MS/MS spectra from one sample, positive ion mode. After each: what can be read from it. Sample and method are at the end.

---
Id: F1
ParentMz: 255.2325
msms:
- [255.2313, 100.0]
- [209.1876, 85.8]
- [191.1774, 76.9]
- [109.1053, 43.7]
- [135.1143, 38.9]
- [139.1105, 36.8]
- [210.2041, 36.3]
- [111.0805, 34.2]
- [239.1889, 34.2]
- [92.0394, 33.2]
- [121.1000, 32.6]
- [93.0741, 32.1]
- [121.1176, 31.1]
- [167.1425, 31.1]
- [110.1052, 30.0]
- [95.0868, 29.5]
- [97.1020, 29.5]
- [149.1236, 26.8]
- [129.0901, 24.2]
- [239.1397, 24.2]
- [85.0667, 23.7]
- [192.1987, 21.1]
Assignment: Ion formula C16H31O2+; adduct and structure open. Some main peaks are unassigned, so the spectrum may be mixed. RT 8.1 min.

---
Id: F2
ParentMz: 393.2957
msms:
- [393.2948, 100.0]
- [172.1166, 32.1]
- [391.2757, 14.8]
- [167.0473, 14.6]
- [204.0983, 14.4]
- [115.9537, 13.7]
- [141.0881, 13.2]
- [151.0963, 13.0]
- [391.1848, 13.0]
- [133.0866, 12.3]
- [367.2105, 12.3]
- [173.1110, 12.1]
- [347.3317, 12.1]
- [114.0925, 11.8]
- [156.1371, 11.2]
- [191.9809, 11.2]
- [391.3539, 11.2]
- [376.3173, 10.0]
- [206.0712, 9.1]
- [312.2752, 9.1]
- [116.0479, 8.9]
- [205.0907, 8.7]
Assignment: Fragments with one fitting formula: 114.0925 C6H12NO+. RT 8.1 min.

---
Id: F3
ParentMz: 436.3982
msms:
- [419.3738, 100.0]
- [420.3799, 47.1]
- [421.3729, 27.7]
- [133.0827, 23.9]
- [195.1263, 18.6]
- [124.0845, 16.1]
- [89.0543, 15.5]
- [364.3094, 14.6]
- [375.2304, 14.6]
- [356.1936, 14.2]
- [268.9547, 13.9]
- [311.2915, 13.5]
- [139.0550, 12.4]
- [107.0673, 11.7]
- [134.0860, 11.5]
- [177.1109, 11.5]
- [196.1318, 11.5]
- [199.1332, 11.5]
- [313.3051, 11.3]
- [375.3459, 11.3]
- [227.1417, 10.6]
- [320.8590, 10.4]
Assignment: Ion formula probably C24H54NO5+. A better scan would help confirm this. RT 8.3 min.

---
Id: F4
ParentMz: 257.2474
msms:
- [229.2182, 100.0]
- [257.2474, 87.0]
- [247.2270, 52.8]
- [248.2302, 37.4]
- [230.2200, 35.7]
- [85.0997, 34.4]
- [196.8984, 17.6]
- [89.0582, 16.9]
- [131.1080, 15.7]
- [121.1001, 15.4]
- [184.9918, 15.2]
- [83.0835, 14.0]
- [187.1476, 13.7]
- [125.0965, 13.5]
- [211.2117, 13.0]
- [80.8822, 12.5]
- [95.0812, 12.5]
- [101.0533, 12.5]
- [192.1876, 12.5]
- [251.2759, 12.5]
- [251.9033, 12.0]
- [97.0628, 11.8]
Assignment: Ion formula probably C16H33O2+. Some main peaks are unassigned, so the spectrum may be mixed. RT 8.5 min.

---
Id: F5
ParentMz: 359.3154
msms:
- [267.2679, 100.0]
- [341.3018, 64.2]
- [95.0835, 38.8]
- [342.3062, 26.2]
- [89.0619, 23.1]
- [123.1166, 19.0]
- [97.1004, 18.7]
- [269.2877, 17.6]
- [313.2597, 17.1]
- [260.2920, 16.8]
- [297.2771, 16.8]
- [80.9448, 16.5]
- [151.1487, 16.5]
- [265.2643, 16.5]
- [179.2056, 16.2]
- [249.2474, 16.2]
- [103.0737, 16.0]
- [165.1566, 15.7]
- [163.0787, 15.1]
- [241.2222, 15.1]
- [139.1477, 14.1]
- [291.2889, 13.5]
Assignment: Ion formula C21H43O4+; adduct and structure open. Some main peaks are unassigned, so the spectrum may be mixed. RT 8.1 min.

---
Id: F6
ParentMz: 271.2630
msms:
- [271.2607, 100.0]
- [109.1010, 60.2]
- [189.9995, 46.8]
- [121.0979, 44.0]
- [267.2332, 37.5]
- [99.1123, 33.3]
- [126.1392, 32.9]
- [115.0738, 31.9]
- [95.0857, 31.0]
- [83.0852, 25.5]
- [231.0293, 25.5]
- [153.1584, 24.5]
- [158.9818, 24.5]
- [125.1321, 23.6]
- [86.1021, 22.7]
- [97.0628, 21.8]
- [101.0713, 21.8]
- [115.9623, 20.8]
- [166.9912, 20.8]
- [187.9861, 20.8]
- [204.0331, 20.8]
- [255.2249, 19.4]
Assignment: Ion formula probably C17H35O2+. Some main peaks are unassigned, so the spectrum may be mixed. RT 8.1 min.

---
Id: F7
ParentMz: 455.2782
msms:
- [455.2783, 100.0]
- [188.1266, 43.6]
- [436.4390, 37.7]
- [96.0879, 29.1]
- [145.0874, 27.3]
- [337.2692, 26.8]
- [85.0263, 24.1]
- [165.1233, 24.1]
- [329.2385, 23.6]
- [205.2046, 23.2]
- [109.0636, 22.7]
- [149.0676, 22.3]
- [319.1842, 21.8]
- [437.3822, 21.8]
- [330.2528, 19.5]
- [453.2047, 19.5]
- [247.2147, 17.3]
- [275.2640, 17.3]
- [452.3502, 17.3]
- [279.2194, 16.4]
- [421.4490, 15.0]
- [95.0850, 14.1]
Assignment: Ion formula probably C26H40NaO5+. Another ion of the same compound would help confirm this. Some main peaks are unassigned, so the spectrum may be mixed. RT 8.5 min.

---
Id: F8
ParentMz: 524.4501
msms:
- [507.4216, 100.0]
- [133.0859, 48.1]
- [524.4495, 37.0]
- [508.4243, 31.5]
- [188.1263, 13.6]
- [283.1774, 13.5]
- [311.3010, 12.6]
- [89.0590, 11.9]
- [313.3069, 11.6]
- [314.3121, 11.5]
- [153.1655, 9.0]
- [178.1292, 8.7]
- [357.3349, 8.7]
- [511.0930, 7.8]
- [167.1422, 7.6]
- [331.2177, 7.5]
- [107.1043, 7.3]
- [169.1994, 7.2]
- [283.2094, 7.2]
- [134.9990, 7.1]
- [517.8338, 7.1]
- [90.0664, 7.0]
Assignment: Ion C28H62NO7+, likely [M+NH4]+ of C28H58O7; structure open. A better scan would help confirm this. (p = 0.70). RT 8.2 min.
Assigned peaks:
  167.1422 = C11H19O+
  188.1263 = C9H18NO3+
  507.4216 = C28H59O7+ loss of NH3
  524.4495 = precursor
Structure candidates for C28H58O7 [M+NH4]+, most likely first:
  CCCCCCCCCCCCCCCCOCCOCCOCCOCCOCCOCCO: 29%
  not listed: 71%

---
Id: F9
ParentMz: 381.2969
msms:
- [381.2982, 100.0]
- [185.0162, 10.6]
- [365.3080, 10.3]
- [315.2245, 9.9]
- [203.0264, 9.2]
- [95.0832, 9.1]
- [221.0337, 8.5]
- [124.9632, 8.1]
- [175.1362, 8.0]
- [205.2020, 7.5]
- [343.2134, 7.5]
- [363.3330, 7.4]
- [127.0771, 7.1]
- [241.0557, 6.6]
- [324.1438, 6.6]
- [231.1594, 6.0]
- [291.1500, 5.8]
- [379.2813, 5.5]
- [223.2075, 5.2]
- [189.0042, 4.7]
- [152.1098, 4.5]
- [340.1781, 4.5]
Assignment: Ion formula C21H42NaO4+; adduct and structure open. Another ion of the same compound would help confirm this. RT 8.1 min.

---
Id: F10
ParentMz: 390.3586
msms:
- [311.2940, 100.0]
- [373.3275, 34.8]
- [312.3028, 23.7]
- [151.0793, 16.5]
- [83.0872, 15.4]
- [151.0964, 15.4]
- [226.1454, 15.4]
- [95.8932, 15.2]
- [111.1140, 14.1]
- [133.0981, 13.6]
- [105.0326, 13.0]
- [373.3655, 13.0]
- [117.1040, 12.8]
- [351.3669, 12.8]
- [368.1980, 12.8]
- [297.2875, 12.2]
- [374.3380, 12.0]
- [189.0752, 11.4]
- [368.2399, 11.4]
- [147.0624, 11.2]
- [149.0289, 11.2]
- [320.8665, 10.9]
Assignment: Ion formula probably C22H48NO4+. RT 8.5 min.

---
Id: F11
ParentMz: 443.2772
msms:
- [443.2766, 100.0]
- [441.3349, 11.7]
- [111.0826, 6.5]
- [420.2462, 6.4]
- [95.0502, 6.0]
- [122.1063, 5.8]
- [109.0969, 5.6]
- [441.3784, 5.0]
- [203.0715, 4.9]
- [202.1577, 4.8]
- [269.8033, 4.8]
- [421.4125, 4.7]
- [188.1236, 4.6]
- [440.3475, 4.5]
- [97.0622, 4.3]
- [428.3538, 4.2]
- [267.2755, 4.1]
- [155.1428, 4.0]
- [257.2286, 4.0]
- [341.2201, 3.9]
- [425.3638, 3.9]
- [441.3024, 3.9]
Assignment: Ion formula probably C25H40NaO5+. Another ion of the same compound would help confirm this. RT 8.5 min.

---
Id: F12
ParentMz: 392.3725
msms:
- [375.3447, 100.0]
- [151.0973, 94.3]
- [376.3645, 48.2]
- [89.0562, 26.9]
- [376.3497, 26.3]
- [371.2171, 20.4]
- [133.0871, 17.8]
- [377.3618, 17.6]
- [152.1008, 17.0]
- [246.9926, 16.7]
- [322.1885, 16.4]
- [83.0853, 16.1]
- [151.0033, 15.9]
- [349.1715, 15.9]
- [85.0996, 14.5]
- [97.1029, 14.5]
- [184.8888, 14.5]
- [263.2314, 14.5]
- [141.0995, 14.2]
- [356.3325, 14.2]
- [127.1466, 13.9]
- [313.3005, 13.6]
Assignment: Ion formula probably C22H50NO4+. A better scan would help confirm this. Some main peaks are unassigned, so the spectrum may be mixed. RT 8.3 min.

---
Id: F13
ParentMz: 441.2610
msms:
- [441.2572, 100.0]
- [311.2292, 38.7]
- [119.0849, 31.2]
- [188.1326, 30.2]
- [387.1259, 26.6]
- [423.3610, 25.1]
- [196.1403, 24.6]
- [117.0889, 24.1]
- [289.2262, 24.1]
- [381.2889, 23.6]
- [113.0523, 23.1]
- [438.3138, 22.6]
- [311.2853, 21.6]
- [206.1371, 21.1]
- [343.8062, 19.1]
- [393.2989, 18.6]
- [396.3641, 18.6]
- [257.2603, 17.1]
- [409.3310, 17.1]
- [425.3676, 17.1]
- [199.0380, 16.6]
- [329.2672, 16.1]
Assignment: Ion formula probably C25H38NaO5+. Another ion of the same compound would help confirm this. Some main peaks are unassigned, so the spectrum may be mixed. RT 8.2 min.

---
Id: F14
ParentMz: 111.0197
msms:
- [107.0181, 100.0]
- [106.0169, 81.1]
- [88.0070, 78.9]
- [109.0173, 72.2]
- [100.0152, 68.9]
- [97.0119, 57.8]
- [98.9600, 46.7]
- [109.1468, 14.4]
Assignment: Ion formula probably C2H8O3P+. A better scan would help confirm this. Some main peaks are unassigned, so the spectrum may be mixed. RT 8.6 min.

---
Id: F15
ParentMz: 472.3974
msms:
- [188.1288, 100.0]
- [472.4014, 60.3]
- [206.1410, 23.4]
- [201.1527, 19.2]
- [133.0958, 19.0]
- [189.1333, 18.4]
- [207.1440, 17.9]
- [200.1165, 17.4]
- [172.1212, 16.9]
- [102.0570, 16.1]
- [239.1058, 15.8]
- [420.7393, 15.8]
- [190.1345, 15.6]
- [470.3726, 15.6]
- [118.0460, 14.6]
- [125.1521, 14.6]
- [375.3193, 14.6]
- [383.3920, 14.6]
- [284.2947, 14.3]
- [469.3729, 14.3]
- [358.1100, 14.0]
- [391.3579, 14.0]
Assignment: Ion formula probably C27H54NO5+. A better scan would help confirm this. RT 8.4 min.

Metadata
Organism: Homo sapiens
Mass spectrometer: maXis
Treatment: personal products resumed
Method: C18 positive ESI, maXis Q-TOF
Clinical group: healthy
Time: week 9
Material: skin swab, Face
Title: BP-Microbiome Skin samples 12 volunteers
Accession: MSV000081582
